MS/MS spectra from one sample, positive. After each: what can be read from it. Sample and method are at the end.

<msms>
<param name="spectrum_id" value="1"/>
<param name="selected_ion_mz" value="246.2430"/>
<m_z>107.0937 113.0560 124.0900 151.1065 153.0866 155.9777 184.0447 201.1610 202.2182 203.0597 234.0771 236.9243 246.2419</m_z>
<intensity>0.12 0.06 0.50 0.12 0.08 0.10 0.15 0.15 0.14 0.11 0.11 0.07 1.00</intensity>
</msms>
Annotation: Best ion formula, uncertain: C14H32NO2+. Eluted at 688 s.

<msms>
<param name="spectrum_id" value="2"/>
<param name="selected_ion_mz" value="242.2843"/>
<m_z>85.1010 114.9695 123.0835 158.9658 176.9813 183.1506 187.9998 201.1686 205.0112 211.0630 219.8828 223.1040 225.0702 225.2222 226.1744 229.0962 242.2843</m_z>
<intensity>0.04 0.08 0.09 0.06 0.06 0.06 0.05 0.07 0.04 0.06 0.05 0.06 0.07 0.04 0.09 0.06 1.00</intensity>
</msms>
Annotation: Best ion formula, uncertain: C16H36N+. Eluted at 698 s.

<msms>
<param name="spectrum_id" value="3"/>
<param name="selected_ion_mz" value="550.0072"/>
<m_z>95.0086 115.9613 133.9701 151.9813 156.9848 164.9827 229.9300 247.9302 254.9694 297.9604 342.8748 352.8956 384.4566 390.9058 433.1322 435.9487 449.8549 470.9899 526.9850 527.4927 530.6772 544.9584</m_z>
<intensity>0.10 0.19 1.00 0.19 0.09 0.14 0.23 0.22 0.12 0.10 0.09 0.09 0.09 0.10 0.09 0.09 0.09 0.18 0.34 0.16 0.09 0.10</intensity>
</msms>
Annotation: Reads as inorganic or metal-containing ion. A better scan would help confirm this. (p = 0.67). Eluted at 675 s.

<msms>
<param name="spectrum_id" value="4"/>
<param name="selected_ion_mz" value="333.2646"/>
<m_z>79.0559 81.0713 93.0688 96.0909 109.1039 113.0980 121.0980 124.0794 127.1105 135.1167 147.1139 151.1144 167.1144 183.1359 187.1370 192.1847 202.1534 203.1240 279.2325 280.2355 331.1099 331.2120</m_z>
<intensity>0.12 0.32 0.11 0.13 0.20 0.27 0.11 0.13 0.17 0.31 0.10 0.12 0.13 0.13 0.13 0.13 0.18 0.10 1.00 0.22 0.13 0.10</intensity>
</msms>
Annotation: Best ion formula, uncertain: C18H37O5+. Much of the strong signal is not assigned to this ion. Eluted at 695 s.

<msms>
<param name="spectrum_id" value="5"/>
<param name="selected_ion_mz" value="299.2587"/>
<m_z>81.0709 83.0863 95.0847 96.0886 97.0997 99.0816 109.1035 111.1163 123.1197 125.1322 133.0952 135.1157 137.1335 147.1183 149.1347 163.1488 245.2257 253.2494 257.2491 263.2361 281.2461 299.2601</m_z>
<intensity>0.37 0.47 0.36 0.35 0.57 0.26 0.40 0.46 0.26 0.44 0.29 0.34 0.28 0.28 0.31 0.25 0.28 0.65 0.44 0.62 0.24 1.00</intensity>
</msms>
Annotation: C18H35O3+; most likely C18H34O3 as [M+H]+. No structure assigned. Eluted at 714 s.

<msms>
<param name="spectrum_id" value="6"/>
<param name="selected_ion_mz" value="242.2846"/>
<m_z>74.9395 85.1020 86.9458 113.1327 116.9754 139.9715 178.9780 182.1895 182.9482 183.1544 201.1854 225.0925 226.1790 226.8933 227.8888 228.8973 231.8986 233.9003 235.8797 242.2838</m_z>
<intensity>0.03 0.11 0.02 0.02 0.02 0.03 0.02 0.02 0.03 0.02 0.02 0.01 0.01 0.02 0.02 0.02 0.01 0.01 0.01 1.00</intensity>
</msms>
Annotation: Composition C16H36N+; not identified further. Eluted at 726 s.

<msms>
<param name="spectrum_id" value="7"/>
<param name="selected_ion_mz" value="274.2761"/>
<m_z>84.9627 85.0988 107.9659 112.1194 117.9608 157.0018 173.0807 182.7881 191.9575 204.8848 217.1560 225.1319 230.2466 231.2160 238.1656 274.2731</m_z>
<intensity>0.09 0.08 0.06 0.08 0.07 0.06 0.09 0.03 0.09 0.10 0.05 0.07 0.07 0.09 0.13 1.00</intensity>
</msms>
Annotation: Best ion formula, uncertain: C16H36NO2+. A better scan would help confirm this. Eluted at 723 s.

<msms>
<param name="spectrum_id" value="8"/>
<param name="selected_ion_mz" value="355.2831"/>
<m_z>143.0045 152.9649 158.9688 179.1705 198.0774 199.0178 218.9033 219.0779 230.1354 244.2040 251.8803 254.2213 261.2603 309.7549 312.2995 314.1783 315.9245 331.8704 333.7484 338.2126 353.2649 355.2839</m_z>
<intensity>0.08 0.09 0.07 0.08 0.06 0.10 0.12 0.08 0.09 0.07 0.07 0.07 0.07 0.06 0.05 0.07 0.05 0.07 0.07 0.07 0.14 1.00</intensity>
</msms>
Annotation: Best ion formula, uncertain: C21H39O4+. A better scan would help confirm this. Eluted at 719 s.

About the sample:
Acquired on: maXis
This injection: method: RP C18 LC-MS/MS positive, maXis qTOF; run type: blank
Dataset: AMG 500 antibiotics 09222016
MassIVE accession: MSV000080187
